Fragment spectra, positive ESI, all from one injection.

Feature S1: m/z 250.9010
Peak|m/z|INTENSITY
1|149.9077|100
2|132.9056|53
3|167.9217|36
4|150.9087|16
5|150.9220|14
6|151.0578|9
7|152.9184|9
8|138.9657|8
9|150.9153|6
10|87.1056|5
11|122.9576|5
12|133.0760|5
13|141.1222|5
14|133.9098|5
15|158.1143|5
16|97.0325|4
Likely inorganic or metal-containing ion. Eluted at 2 s.

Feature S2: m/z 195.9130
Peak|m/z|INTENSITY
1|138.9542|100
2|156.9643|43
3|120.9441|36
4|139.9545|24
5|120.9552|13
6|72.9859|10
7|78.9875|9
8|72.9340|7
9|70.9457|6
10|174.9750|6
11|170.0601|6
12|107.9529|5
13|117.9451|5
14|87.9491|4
Likely inorganic or metal-containing ion. Eluted at 3 s.

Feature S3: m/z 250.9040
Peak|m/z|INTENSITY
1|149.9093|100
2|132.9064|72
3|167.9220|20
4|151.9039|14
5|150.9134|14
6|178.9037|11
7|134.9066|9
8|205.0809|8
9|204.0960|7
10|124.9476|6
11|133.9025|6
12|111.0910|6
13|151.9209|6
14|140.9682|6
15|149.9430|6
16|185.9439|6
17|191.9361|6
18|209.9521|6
Likely inorganic or metal-containing ion. Eluted at 3 s.

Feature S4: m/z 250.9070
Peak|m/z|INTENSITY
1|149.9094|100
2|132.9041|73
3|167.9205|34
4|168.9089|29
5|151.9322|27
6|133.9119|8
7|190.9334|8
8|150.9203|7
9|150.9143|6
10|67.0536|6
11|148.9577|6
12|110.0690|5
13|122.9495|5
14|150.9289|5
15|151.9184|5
Likely inorganic or metal-containing ion. Eluted at 10 s.

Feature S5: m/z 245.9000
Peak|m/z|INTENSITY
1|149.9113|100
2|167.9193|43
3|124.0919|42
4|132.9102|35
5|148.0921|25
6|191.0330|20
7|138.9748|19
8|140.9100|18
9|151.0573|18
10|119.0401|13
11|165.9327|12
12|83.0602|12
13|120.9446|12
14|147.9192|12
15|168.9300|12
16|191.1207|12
Likely inorganic or metal-containing ion. This scan alone may not settle the call. Eluted at 19 s.

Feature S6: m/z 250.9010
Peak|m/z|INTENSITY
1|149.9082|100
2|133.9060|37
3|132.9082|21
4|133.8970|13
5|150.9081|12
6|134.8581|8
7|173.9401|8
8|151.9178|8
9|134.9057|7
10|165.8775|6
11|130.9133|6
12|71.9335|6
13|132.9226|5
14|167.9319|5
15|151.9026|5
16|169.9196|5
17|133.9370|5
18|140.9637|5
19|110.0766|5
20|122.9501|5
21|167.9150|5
Likely inorganic or metal-containing ion. Eluted at 23 s.

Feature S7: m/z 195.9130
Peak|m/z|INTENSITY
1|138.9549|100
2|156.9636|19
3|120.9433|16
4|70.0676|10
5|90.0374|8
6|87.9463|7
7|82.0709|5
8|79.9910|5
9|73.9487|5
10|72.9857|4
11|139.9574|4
Likely inorganic or metal-containing ion. Eluted at 27 s.

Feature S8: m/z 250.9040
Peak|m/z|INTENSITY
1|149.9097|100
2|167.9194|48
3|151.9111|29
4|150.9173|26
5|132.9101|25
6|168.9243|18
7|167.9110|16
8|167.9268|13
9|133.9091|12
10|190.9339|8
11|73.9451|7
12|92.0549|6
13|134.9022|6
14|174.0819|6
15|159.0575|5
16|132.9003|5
Likely inorganic or metal-containing ion. Eluted at 29 s.

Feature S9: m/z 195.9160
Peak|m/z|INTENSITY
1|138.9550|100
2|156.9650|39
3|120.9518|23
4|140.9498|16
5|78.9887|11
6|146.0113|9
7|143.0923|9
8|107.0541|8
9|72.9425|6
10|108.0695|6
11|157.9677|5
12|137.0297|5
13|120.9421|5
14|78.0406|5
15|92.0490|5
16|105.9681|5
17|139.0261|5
Likely inorganic or metal-containing ion. Eluted at 31 s.

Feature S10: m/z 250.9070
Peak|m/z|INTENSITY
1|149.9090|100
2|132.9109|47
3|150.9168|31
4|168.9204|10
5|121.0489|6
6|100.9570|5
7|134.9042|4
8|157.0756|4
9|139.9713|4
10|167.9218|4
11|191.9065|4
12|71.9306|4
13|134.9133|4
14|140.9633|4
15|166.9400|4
Likely inorganic or metal-containing ion. Eluted at 32 s.

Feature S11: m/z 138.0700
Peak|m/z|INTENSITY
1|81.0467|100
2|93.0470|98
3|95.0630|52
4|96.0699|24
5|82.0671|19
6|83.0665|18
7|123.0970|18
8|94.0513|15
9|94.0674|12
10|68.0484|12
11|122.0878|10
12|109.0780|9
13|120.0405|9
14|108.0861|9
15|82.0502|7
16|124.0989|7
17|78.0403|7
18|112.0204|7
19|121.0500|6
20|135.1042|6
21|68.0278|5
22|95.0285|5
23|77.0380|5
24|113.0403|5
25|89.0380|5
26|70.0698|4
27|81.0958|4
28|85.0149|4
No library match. No confident formula. Precursor loses HNCO to 95.0630, CH3NO to 93.0470. Eluted at 40 s.

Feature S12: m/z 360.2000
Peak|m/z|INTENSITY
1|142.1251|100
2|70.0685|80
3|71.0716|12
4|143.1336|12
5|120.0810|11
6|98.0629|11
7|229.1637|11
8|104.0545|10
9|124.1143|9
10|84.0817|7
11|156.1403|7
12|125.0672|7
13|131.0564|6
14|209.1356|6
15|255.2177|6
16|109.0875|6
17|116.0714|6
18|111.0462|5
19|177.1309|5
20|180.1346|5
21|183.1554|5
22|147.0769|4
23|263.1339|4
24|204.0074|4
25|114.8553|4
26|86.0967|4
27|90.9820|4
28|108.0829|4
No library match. No confident formula. Small ions: 120.0810 C8H10N+, 116.0714 C5H10NO2+, 84.0817 C5H10N+. Eluted at 43 s.

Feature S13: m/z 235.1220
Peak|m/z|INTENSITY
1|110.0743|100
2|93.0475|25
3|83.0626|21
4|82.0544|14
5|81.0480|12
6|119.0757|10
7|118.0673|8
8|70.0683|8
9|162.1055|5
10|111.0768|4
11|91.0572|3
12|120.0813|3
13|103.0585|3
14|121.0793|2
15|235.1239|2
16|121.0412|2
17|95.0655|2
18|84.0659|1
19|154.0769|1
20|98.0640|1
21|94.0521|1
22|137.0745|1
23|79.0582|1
[M+H]+ of C11H14N4O2; best candidate, uncertain: Cyclo(his-pro), O=C1C(Cc2cnc[nH]2)N=C(O)C2CCCN12. This scan alone may not settle the call. Eluted at 48 s.
Ranked candidates for C11H14N4O2 [M+H]+: Cyclo(his-pro), O=C1C(Cc2cnc[nH]2)N=C(O)C2CCCN12 (0.67); not listed (0.33)

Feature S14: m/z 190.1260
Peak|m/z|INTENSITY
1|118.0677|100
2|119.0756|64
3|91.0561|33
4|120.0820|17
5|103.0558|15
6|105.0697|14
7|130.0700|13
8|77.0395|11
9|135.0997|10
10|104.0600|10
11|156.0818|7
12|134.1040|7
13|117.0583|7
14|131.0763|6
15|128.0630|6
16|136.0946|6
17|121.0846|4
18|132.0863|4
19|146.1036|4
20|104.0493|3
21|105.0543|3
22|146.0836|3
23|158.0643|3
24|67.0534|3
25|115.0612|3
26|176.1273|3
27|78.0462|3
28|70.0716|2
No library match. No confident formula. Eluted at 51 s.

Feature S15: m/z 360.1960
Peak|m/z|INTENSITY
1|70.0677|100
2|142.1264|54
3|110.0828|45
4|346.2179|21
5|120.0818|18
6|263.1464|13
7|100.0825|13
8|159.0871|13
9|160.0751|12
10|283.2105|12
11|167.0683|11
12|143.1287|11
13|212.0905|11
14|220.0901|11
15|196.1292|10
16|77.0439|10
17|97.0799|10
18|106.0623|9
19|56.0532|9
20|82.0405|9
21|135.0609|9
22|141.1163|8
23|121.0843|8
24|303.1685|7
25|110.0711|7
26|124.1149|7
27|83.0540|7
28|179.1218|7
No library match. No confident formula. Small ions: 120.0818 C8H10N+, 82.0405 C3H4N3+. Eluted at 51 s.

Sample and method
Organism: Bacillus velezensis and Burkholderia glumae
MS platform: Xevo G2 Q-Tof
Study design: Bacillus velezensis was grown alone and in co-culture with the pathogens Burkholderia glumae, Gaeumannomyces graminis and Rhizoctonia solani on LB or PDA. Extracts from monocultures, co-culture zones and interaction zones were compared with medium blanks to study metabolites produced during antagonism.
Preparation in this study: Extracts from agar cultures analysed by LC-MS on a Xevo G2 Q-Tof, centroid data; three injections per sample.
Setting: co-culture zone, pathogen side
Treatment: co-culture with B. glumae
Data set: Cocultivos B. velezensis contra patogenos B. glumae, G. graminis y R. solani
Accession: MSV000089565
